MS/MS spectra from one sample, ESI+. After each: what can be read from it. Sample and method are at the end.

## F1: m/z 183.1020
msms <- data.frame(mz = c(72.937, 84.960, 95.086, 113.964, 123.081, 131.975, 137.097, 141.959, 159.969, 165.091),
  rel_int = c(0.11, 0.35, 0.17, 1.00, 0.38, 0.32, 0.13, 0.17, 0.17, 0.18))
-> The ion is C10H15O3+. This scan alone may not settle the call. Much of the strong signal is not assigned to this ion. Retention 231 s.

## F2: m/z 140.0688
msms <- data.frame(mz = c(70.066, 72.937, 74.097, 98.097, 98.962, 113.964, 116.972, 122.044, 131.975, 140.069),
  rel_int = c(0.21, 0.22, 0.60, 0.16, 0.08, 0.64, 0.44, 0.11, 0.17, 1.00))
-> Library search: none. Formula: undetermined. Low-mass fragments fit 70.066 C4H8N+. Possible markers: 70.066 (proline immonium). Retention 376 s.

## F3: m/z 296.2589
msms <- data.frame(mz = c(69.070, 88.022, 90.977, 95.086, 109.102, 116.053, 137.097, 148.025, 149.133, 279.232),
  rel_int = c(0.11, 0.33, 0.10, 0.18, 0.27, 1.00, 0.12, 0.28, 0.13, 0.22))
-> Best ion formula, uncertain: C18H34NO2+. Much of the strong signal is not assigned to this ion. Retention 387 s.

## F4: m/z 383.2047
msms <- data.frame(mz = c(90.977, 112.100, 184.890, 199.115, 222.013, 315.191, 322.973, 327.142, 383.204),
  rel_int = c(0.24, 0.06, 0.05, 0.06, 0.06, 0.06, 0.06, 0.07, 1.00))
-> Best ion formula, uncertain: C18H32NaO7+. Retention 406 s.

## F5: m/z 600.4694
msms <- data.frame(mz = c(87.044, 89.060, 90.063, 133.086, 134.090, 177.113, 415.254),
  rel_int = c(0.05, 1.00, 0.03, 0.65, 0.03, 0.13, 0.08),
  assignment = c("C4H7O2+", "C4H9O2+", NA, "C6H13O3+", NA, "C8H17O4+", "C18H39O10+"))
-> [M+NH4]+ of C30H62O10; probably Polidocanol, CCCCCCCCCCCCOCCOCCOCCOCCOCCOCCOCCOCCOCCO or a near isomer. Likely class: Organooxygen compounds. Retention 412 s.
Structure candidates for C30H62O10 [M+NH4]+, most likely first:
- Polidocanol, CCCCCCCCCCCCOCCOCCOCCOCCOCCOCCOCCOCCOCCO: 85%
- none of these: 15%

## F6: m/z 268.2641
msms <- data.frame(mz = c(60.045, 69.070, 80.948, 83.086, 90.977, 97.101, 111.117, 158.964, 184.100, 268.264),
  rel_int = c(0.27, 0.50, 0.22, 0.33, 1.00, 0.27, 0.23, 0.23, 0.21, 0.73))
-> Best ion formula, uncertain: C17H34NO+. Retention 424 s.

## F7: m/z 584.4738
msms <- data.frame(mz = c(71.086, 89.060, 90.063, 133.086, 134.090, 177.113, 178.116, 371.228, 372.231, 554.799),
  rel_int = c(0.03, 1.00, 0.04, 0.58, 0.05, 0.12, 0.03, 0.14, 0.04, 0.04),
  assignment = c(NA, "C4H9O2+", NA, "C6H13O3+", NA, "C8H17O4+", NA, "C16H35O9+", NA, NA))
-> [M+NH4]+ of C30H62O9; a weak lead is CCCCCCCCCCCCCCOCCOCCOCCOCCOCCOCCOCCOCCO or something close to it. Likely class: Organooxygen compounds. Retention 450 s.
Structure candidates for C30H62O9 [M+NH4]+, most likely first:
- CCCCCCCCCCCCCCOCCOCCOCCOCCOCCOCCOCCOCCO: 58%
- none of these: 42%

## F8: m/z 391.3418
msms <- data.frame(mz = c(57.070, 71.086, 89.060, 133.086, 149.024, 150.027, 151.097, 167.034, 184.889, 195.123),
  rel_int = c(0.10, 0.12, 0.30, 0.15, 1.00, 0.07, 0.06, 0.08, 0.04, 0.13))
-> The ion is C22H47O5+. Retention 455 s.

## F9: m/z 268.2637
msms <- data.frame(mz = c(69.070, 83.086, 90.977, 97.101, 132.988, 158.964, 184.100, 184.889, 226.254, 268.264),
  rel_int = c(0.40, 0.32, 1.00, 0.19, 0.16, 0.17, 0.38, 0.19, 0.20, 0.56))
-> Best ion formula, uncertain: C17H34NO+. Much of the strong signal is not assigned to this ion. Retention 457 s.

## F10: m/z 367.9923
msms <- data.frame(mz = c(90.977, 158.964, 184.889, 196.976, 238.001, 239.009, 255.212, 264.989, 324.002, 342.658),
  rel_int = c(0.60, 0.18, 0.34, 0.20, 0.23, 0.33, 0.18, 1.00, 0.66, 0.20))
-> Reads as inorganic or metal-containing ion. Retention 458 s.

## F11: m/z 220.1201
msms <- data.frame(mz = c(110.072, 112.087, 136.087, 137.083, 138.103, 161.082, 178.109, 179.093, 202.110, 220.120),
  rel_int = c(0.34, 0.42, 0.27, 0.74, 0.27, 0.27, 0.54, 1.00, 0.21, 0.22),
  assignment = c("C5H8N3+", "C5H10N3+", "C7H10N3+ loss of C3H4N2O", "C6H9N4+ loss of C4H5NO", "C7H12N3+ loss of C3H2N2O", "C8H9N4+ loss of C2H5NO", "C8H12N5+ loss of C2H2O", "C8H11N4O+ loss of C2H3N", "C10H12N5+ loss of H2O", "C10H14N5O+ precursor"))
-> Best ion formula, uncertain: C10H14N5O+. Retention 477 s.

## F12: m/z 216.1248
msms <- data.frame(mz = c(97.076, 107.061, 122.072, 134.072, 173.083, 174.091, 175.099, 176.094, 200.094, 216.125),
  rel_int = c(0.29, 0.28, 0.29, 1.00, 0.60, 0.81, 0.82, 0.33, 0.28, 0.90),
  assignment = c("C5H9N2+", "C6H7N2+", "C6H8N3+ loss of C5H6N2", "C7H8N3+ loss of C4H6N2", "C9H9N4+ loss of C2H5N", "C9H10N4+•", "C9H11N4+ loss of C2H3N", "C8H10N5+ loss of C3H4", "C10H10N5+ loss of CH4", "C11H14N5+ precursor"))
-> Best ion formula, uncertain: C11H14N5+. The call may need more than this one scan. Retention 492 s.

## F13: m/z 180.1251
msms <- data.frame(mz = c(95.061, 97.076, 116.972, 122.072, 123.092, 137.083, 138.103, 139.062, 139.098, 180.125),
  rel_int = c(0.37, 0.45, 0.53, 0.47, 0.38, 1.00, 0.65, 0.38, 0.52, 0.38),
  assignment = c("C5H7N2+ loss of C3H7N3", "C5H9N2+ loss of C3H5N3", NA, "C6H8N3+ loss of C2H6N2", "C7H11N2+ loss of CH3N3", "C6H9N4+ loss of C2H5N", "C7H12N3+ loss of CH2N2", NA, "C6H11N4+ loss of C2H3N", "C8H14N5+ precursor"))
-> Best ion formula, uncertain: C8H14N5+. Retention 568 s.

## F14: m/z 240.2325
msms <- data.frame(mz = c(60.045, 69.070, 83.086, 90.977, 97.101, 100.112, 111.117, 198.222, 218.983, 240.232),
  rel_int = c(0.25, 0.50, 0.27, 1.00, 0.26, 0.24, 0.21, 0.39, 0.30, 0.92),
  assignment = c("C2H6NO+", "C5H9+", "C6H11+", NA, "C7H13+", "C6H14N+", "C8H15+", "C13H28N+ loss of C2H2O", NA, "C15H30NO+ precursor"))
-> The ion is C15H30NO+. Retention 581 s.

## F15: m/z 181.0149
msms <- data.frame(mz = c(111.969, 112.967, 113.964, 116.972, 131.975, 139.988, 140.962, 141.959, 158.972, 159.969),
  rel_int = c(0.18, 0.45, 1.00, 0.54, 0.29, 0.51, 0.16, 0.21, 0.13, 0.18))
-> Reads as inorganic or metal-containing ion. Retention 583 s.

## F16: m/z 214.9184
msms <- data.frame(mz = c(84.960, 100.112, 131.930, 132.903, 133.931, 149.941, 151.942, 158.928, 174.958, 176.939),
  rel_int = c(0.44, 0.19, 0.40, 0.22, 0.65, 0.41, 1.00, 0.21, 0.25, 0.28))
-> Reads as inorganic or metal-containing ion. Retention 585 s.

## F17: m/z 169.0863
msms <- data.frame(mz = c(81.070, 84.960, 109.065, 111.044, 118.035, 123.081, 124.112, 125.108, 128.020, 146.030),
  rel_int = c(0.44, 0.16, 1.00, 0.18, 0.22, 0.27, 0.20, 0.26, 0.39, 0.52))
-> Ion C9H13O3+, likely [M+H]+ of C9H12O3; structure open. Much of the strong signal is not assigned to this ion. Retention 627 s.

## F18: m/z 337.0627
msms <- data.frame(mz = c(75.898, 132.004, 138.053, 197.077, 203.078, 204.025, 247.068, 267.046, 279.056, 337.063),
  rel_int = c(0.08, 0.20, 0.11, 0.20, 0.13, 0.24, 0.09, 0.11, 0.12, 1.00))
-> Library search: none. Tentative formulas, best first: C9H13N4O10+, score 0.15. Retention 636 s.

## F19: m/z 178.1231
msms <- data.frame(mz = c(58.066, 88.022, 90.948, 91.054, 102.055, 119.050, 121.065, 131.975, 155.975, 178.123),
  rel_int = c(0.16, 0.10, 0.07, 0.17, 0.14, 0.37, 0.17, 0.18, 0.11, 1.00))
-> The ion is C11H16NO+. Retention 692 s.

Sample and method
Organism or sample type: Rattus norvegicus
Mass spectrometer: Q Exactive
Sex: male
Study: Nicotine Feeding Response Metabolomics
Tags: nicotine, untargetted metabolomics
